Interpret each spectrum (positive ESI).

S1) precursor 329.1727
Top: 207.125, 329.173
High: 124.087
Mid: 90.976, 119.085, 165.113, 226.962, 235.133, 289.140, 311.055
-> Best ion formula, uncertain: C18H26NaO4+. This scan alone may not settle the call. Retention time: 6.9 min.

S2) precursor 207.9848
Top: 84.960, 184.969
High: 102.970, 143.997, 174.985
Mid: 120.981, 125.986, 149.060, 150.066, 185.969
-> Likely inorganic or metal-containing ion. Estimated probability 0.80. Retention time: 6.9 min.

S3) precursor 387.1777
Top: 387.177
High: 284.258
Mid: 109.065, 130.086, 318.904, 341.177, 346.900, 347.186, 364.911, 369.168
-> Best ion formula, uncertain: C20H28NaO6+. Estimated probability 0.82. Retention time: 6.9 min.
Peak formulas, by exact mass: 387.177 C20H28NaO6+ precursor; 369.168 C20H26NaO5+ (H2O lost); 347.186 C20H27O5+ (HNaO lost); 109.065 C7H9O+

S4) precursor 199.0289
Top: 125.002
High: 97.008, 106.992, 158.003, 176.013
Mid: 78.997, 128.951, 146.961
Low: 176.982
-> Likely inorganic or metal-containing ion. This scan alone may not settle the call. Estimated probability 0.78. Retention time: 6.9 min.

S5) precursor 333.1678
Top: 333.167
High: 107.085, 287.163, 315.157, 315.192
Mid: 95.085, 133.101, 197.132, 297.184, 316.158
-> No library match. Formula: undetermined. Mass differences fit H2O to 315.157, CH2O2 to 287.163. By mass alone: 133.101 C10H13+, 107.085 C8H11+, 95.085 C7H11+. Retention time: 7.0 min.

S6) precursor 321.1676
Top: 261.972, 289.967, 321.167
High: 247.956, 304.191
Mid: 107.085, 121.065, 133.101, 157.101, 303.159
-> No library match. Formula: undetermined. Mass differences fit H2O to 303.159. By mass alone: 157.101 C12H13+, 133.101 C10H13+, 121.065 C8H9O+, 107.085 C8H11+. Retention time: 7.0 min.

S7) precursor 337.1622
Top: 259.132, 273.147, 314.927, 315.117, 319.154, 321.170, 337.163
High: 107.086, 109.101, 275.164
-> Likely formula C18H24O6 ([M+H]+, ion C18H25O6+). This scan alone may not settle the call. Estimated probability 0.75. Retention time: 7.0 min.
Structure candidates for C18H24O6 [M+H]+, most likely first: 11% Dihydrotetrodecamycin, CC1OC(=O)C2=C1OC1C(O)C3(O)CCCCC3C(C)(C2=O)C1C; 89% something else
Peak formulas, by exact mass: 337.163 C18H25O6+ precursor; 319.154 C18H23O5+ (H2O lost); 275.164 C17H23O3+ (CH2O3 lost); 259.132 C16H19O3+ (C2H6O3 lost); 109.101 C8H13+; 107.086 C8H11+

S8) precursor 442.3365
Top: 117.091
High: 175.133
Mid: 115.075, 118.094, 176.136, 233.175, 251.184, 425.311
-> [M+NH4]+ of C21H44O8, probably PPG (7), CC(O)COC(C)COC(C)COC(C)COC(C)COC(C)COC(C)CO. Likely class: Organooxygen compounds. Estimated probability 0.74. Retention time: 7.0 min.
Structure candidates for C21H44O8 [M+NH4]+, most likely first: 74% PPG (7), CC(O)COC(C)COC(C)COC(C)COC(C)COC(C)COC(C)CO; 4% CC(O)COCC(C)OCC(C)OCC(C)OCC(C)OCC(C)OCC(C)O; 22% something else
Peak formulas, by exact mass: 425.311 C21H45O8+ (NH3 lost); 251.184 C12H27O5+; 233.175 C12H25O4+; 175.133 C9H19O3+; 117.091 C6H13O2+; 115.075 C6H11O2+

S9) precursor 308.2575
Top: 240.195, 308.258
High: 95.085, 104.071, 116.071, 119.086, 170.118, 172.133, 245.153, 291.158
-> Best ion formula, uncertain: C19H34NO2+. Estimated probability 0.88. Retention time: 7.0 min.
Peak formulas, by exact mass: 308.258 C19H34NO2+ precursor; 240.195 C14H26NO2+ (C5H8 lost); 172.133 C9H18NO2+; 170.118 C9H16NO2+; 119.086 C9H11+; 116.071 C5H10NO2+; 104.071 C4H10NO2+; 95.085 C7H11+

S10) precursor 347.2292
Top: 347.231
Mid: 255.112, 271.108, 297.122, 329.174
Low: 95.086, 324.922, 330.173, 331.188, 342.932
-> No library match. Formula: undetermined. By mass alone: 95.086 C7H11+. Retention time: 7.0 min.

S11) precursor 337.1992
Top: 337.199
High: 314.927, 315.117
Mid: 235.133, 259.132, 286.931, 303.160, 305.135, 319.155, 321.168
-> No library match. Formula: undetermined. Retention time: 7.0 min.

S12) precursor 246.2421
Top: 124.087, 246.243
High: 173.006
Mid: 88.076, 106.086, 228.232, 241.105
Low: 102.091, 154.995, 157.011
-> Composition C14H32NO2+; not identified further. Retention time: 7.0 min.

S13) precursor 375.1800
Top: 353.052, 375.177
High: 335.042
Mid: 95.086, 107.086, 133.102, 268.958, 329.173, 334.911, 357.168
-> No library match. Formula: undetermined. By mass alone: 133.102 C10H13+, 107.086 C8H11+, 95.086 C7H11+. Retention time: 7.0 min.

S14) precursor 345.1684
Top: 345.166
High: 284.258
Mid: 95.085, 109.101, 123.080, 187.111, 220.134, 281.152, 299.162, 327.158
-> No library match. Formula: undetermined. Mass differences fit H2O to 327.158. By mass alone: 123.080 C8H11O+, 109.101 C8H13+, 95.085 C7H11+. Retention time: 7.0 min.

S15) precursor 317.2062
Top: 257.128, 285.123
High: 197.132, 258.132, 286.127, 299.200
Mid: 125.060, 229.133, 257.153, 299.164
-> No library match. Formula: undetermined. By mass alone: 125.060 C7H9O2+. Retention time: 7.1 min.

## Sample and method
Source given for the study: environmental samples
Instrument: Q Exactive
Preparation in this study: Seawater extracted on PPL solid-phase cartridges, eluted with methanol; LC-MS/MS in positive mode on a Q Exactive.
Extract: PPL solid-phase extraction
Material: seawater dissolved organic matter
Method: positive mode
Study: Marine DOM Hawaii K-Bay Survey
